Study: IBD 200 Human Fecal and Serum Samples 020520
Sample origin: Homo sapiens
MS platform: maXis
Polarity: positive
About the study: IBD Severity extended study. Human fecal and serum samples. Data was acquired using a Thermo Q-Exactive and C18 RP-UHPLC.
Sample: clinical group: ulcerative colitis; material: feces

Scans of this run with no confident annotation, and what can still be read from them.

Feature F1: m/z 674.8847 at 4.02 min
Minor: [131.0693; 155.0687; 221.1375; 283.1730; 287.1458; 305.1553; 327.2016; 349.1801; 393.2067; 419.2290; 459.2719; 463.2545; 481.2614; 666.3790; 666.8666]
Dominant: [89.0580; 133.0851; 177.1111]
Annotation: Small ions: 89.0580 C4H9O2+.

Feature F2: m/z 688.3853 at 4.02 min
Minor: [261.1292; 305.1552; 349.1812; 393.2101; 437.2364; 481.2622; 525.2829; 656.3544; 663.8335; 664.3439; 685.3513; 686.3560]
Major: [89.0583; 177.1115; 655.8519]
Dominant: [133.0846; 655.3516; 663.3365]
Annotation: Small ions: 89.0583 C4H9O2+.

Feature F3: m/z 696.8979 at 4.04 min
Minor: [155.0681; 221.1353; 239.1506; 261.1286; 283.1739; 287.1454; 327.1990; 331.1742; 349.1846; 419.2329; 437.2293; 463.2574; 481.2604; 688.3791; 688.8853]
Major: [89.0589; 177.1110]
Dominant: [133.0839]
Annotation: Small ions: 89.0589 C4H9O2+.

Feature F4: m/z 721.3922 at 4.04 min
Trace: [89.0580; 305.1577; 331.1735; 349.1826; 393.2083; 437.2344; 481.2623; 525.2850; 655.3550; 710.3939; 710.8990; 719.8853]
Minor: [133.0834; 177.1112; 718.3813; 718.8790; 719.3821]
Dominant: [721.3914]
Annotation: Small ions: 89.0580 C4H9O2+.

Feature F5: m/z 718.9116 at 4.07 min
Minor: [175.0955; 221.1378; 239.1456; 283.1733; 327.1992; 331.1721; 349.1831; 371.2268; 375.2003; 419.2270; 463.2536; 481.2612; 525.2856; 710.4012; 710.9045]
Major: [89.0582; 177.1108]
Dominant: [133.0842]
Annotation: Small ions: 89.0582 C4H9O2+.

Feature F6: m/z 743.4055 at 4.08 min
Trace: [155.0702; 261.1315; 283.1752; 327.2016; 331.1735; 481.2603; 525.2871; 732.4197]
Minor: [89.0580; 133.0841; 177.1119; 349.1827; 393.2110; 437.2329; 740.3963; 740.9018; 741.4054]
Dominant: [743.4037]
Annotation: Small ions: 89.0580 C4H9O2+.

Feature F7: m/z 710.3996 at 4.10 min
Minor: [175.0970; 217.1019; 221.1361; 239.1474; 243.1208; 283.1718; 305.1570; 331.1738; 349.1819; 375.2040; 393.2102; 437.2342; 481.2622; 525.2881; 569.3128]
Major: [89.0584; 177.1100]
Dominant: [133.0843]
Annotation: Small ions: 89.0584 C4H9O2+.

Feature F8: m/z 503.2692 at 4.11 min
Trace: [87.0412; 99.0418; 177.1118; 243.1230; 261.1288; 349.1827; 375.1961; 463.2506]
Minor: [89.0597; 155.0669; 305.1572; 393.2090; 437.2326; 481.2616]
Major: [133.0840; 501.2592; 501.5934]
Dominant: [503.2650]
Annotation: Small ions: 89.0597 C4H9O2+, 87.0412 C4H7O2+.

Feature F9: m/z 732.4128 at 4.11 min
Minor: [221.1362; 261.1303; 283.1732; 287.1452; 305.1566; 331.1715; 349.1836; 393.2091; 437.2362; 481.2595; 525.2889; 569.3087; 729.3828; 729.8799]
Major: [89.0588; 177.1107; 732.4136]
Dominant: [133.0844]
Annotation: Small ions: 89.0588 C4H9O2+.

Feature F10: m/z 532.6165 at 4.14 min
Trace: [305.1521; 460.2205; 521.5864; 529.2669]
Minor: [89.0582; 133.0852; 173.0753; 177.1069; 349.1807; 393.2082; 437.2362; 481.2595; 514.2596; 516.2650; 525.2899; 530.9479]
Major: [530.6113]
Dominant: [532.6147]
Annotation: Small ions: 89.0582 C4H9O2+.

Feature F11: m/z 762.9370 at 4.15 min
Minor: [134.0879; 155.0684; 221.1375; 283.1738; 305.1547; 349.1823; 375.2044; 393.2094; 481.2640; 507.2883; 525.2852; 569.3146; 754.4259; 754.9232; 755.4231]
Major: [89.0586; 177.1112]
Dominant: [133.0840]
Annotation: Small ions: 89.0586 C4H9O2+.

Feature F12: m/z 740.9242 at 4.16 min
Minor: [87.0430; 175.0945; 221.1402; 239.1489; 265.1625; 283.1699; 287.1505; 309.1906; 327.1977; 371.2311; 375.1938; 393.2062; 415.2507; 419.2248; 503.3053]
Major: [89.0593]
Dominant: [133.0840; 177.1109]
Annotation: Small ions: 89.0593 C4H9O2+, 87.0430 C4H7O2+.

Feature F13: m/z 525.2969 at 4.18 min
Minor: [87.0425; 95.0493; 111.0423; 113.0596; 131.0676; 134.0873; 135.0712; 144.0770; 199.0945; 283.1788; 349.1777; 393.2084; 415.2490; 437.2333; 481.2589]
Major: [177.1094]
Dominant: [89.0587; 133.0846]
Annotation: Small ions: 89.0587 C4H9O2+, 87.0425 C4H7O2+. Tentative formulas, best first: C27H45N2O6S+ (score 0.11, explains 100%).

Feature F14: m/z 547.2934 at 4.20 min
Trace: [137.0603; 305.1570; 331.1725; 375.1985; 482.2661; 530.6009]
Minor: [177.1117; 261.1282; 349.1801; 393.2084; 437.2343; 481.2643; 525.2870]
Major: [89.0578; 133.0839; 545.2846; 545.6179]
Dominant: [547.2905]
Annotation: Small ions: 89.0578 C4H9O2+.

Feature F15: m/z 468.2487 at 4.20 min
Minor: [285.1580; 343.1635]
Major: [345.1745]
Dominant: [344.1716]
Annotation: Tentative formulas, best first: C26H34N3O5+ (score 0.35, explains 97%).

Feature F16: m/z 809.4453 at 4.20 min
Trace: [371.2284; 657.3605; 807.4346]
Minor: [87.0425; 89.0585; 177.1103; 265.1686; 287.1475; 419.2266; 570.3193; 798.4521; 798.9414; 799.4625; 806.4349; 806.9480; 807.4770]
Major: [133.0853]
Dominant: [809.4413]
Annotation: Small ions: 89.0585 C4H9O2+, 87.0425 C4H7O2+.

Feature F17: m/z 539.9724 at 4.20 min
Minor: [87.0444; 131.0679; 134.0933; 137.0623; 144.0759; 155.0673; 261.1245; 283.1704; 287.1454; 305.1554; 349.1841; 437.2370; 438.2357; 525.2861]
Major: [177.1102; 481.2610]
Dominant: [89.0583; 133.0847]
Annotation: Small ions: 89.0583 C4H9O2+, 87.0444 C4H7O2+.

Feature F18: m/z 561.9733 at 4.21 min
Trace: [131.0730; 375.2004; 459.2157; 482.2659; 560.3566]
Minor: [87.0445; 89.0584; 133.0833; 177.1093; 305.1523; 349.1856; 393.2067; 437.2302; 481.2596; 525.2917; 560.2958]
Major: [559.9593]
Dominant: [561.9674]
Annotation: Small ions: 89.0584 C4H9O2+, 87.0445 C4H7O2+.

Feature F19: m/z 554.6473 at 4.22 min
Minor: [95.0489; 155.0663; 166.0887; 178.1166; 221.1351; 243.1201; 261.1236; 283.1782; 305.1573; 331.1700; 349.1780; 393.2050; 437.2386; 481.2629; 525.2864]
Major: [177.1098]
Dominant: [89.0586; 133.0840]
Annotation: Small ions: 89.0586 C4H9O2+.

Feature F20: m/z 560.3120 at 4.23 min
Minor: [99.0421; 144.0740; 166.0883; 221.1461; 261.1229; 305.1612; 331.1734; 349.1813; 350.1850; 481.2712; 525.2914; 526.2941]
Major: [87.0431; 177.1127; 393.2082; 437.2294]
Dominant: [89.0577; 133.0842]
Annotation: Small ions: 89.0577 C4H9O2+, 87.0431 C4H7O2+.

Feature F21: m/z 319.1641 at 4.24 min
Trace: [107.0715; 135.0663]
Minor: [106.0635 [C7H8N+]; 120.0794 [C8H10N+]; 124.0760 [C7H10NO+]; 136.0731 [C8H10NO+]; 149.0802 [C6H13O4+]; 167.0910; 176.0687 [C10H10NO2+]; 194.0803 [C10H12NO3+]]
Major: [134.0585 [C8H8NO+]; 166.0842 [C9H12NO2+]]
Dominant: [148.0738 [C9H10NO+]]
Annotation: Likely formula C17H22N2O4 ([M+H]+, ion C17H23N2O4+). (p = 0.87)

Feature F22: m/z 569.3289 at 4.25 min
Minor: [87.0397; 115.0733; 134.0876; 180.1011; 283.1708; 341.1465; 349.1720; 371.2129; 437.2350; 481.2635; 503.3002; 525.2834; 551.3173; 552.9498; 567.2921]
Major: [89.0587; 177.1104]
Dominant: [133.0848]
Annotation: Small ions: 89.0587 C4H9O2+.

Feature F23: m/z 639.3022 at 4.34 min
Trace: [89.0594; 99.0429 [C5H7O2+]; 155.0763; 283.1764; 303.1666; 311.0780; 509.2476]
Minor: [229.1514 [C11H21N2O3+]; 346.1457; 470.2279; 639.3083]
Dominant: [345.1442]
Annotation: Likely formula C33H42N4O9 ([M+H]+, ion C33H43N4O9+). (p = 0.74)

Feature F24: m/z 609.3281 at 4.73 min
Trace: [304.1742; 357.1820 [C25H25O2+]]
Minor: [124.0736 [C7H10NO+]; 181.1026]
Major: [303.1686]
Dominant: [180.0996 [C10H14NO2+]]
Annotation: Likely formula C33H44N4O7 ([M+H]+, ion C33H45N4O7+). (p = 0.85).
Ranked candidates for C33H44N4O7 [M+H]+: 0.30 CCC1=C(C)C(Cc2[nH]c(Cc3[nH]c(CC4NC(=O)C(C)=C4CCO)c(C)c3CCC(=O)O)c(CCC(=O)O)c2C)NC1=O; 0.04 CC=C1C(=O)NC(Cc2[nH]c(Cc3[nH]c(=CC4NC(=O)C(C)C4CC)c(=CO)c3CCC(=O)O)c(CCC(=O)O)c2C)C1C; 0.04 CCC1C(=O)NC(Cc2[nH]c(Cc3[nH]c(C=C4NC(=O)C(C)C4CC)c(C)c3CCC(=O)O)c(CCC(=O)O)c2C)C1=CO; 0.62 something else

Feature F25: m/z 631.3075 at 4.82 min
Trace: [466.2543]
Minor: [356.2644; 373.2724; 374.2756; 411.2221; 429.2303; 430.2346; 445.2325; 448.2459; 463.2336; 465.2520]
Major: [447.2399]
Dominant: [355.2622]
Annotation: Best ion formula, uncertain: C33H44N4NaO7+. Another ion of the same compound would help confirm this.
